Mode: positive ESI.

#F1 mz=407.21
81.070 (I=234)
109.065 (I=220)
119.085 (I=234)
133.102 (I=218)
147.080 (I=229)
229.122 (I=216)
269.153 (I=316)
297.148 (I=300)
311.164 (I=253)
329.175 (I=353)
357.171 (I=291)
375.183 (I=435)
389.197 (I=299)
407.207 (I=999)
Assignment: Reads as calcium adduct ion (CaC16H36N4O3Cl+). (p = 0.52). RT 500 s.

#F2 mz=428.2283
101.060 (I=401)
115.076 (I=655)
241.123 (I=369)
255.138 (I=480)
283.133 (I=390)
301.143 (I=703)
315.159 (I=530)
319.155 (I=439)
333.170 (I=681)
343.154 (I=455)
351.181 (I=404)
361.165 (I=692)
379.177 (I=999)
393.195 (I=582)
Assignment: Low-mass fragments fit 115.076 C6H11O2+, 101.060 C5H9O2+. RT 500 s.

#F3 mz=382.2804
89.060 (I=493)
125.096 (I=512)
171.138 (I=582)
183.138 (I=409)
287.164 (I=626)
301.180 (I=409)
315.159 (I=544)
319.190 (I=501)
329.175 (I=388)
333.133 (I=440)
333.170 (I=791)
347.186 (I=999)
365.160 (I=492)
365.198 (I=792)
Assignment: Low-mass fragments fit 171.138 C10H19O2+, 125.096 C8H13O+, 89.060 C4H9O2+. RT 503 s.

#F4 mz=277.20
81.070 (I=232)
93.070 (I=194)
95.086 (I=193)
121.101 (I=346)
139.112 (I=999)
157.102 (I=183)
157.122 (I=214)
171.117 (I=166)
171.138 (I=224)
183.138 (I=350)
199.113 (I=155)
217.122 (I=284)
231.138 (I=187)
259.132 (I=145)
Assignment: Low-mass fragments fit 171.138 C10H19O2+, 157.122 C9H17O2+, 121.101 C9H13+, 95.086 C7H11+, 93.070 C7H9+, 81.070 C6H9+. RT 502 s.

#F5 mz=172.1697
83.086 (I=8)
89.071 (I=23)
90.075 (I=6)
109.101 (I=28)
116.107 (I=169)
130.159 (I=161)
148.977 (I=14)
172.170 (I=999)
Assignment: Low-mass fragments fit 130.159 C8H20N+, 116.107 C6H14NO+. RT 502 s.

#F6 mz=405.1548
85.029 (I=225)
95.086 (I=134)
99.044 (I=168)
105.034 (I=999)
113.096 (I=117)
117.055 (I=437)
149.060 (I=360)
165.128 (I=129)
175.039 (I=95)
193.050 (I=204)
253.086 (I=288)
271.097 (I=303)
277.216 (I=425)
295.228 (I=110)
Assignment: Low-mass fragments fit 165.128 C11H17O+, 117.055 C5H9O3+, 113.096 C7H13O+, 99.044 C5H7O2+, 95.086 C7H11+, 85.029 C4H5O2+. RT 501 s.

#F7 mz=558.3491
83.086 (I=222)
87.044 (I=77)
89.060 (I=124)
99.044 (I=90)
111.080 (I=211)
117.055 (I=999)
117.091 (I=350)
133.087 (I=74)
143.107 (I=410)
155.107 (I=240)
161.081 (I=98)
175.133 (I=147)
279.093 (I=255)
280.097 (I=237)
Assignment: Low-mass fragments fit 161.081 C7H13O4+, 155.107 C9H15O2+, 143.107 C8H15O2+, 133.087 C6H13O3+, 117.091 C6H13O2+, 117.055 C5H9O3+, 111.080 C7H11O+, 99.044 C5H7O2+, 89.060 C4H9O2+, 87.044 C4H7O2+, 83.086 C6H11+. RT 500 s.

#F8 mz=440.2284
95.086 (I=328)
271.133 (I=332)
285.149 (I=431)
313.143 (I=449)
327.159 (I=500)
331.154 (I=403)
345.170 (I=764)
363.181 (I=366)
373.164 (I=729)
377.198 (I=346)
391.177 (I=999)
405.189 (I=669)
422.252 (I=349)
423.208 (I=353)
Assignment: Low-mass fragments fit 95.086 C7H11+. RT 500 s.

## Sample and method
Source given for the study: environmental samples
Acquired on: Q Exactive
Study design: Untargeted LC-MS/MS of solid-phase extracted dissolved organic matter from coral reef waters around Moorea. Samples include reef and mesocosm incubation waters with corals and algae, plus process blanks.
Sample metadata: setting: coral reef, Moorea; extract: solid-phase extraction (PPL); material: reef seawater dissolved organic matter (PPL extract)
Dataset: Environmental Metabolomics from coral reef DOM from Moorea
